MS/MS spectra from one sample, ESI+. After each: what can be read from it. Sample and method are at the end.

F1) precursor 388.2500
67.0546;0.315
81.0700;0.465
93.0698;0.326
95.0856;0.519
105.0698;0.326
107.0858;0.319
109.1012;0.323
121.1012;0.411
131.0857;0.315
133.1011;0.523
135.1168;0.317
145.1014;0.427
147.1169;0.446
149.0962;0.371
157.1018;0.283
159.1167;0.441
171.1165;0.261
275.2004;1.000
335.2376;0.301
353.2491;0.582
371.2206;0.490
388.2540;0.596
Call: By mass alone: 171.1165 C13H15+, 159.1167 C12H15+, 157.1018 C12H13+, 149.0962 C10H13O+, 147.1169 C11H15+, 145.1014 C11H13+, 135.1168 C10H15+, 133.1011 C10H13+, 131.0857 C10H11+, 121.1012 C9H13+, 109.1012 C8H13+, 107.0858 C8H11+, 105.0698 C8H9+, 95.0856 C7H11+, 93.0698 C7H9+, 81.0700 C6H9+, 67.0546 C5H7+. No formula scored well. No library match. RT 4.8 min.

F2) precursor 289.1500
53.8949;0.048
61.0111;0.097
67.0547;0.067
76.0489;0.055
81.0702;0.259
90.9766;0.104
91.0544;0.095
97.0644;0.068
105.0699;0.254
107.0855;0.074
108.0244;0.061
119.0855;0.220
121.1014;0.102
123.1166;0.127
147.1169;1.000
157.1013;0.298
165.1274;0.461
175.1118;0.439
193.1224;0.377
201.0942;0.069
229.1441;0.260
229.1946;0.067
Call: By mass alone: 81.0702 C6H9+, 67.0547 C5H7+. No formula scored well. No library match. RT 3.4 min.

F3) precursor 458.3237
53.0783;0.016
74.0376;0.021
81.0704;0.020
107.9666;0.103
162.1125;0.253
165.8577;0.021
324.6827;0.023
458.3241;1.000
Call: By mass alone: 162.1125 C7H16NO3+, 81.0704 C6H9+. No formula scored well. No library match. RT 5.1 min.

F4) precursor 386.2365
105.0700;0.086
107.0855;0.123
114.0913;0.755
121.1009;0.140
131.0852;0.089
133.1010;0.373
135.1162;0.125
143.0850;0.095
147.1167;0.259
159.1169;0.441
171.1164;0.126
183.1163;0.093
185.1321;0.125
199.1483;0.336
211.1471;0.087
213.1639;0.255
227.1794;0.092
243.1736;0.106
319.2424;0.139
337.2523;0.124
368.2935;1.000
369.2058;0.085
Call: By mass alone: 171.1164 C13H15+, 159.1169 C12H15+, 147.1167 C11H15+, 143.0850 C11H11+, 133.1010 C10H13+, 131.0852 C10H11+, 121.1009 C9H13+, 114.0913 C6H12NO+, 107.0855 C8H11+, 105.0700 C8H9+. No formula scored well. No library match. RT 4.6 min.

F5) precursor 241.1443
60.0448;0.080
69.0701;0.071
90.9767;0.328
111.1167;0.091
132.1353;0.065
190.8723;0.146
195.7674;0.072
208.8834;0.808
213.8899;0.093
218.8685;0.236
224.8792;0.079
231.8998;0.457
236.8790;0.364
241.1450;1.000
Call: By mass alone: 111.1167 C8H15+, 69.0701 C5H9+, 60.0448 C2H6NO+. No formula scored well. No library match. RT 11.8 min.

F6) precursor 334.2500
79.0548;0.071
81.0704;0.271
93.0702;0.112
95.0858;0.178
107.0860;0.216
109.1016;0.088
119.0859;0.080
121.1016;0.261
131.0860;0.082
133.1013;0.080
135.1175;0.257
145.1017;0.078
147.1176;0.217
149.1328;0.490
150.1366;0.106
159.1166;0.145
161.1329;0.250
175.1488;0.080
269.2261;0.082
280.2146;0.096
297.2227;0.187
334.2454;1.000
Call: By mass alone: 161.1329 C12H17+, 159.1166 C12H15+, 149.1328 C11H17+, 145.1017 C11H13+, 135.1175 C10H15+, 133.1013 C10H13+, 131.0860 C10H11+, 121.1016 C9H13+, 119.0859 C9H11+, 109.1016 C8H13+, 107.0860 C8H11+, 95.0858 C7H11+, 93.0702 C7H9+, 81.0704 C6H9+, 79.0548 C6H7+. Formula candidates: C17H37NO3P+ (score 0.15, explains 92%). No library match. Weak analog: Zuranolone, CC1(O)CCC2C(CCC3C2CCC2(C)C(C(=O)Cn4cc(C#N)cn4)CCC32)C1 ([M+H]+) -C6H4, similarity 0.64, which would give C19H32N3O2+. RT 4.4 min.

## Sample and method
Source: Rattus
MS platform: Q Exactive
Preparation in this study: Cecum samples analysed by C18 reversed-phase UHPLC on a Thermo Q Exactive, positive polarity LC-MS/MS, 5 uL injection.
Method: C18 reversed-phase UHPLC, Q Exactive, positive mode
Material: cecum
Title: SEED - Rat Cecum
